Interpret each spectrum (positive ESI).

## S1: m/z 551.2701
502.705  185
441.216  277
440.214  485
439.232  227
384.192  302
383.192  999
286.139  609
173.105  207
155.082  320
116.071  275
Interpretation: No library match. Formula: undetermined. By mass alone: 116.071 C5H10NO2+. RT = 177 s

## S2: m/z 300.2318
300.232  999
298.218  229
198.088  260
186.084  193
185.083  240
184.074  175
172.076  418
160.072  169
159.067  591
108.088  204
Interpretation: Tentative composition C20H30NO+. RT = 417 s

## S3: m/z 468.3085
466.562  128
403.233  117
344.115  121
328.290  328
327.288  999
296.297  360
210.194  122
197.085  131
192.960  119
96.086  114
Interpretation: Composition C22H47NO7P+; not identified further. RT = 425 s

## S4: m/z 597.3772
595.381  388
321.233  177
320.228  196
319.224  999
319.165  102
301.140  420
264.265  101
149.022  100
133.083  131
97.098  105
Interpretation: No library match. Formula: undetermined. RT = 450 s

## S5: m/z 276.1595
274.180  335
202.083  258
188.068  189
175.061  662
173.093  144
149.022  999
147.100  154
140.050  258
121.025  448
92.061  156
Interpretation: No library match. Formula: undetermined. RT = 480 s

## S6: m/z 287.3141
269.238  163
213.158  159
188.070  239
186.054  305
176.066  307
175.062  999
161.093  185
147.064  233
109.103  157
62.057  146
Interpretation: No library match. Formula: undetermined. RT = 512 s

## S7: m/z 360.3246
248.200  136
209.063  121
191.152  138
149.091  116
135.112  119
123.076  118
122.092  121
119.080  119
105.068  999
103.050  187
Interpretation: Tentative composition C24H42NO+. This scan alone may not settle the call. Some main peaks are unassigned, so the spectrum may be mixed. RT = 574 s

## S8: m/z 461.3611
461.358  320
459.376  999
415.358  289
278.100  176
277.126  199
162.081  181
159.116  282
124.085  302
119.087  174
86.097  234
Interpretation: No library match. Formula: undetermined. By mass alone: 86.097 C5H12N+. Possible markers: 86.097 (leucine or isoleucine immonium). RT = 626 s

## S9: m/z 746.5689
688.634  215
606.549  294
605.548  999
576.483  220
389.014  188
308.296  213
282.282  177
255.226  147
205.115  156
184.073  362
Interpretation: Composition C41H81NO8P+; not identified further. RT = 738 s

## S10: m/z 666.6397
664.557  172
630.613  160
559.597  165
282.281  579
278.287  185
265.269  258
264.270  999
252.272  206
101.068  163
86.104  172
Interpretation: Ion C42H84NO4+, likely [M+H]+ of C42H83NO4; structure open. Some main peaks are unassigned, so the spectrum may be mixed. RT = 779 s

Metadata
Source given for the study: Pseudomonas aeruginosa group
Mass spectrometer: maXis
Setting: pH 6.5
Health: cystic fibrosis
Material: sputum culture in artificial CF medium
Title: WinCF pH Experiments
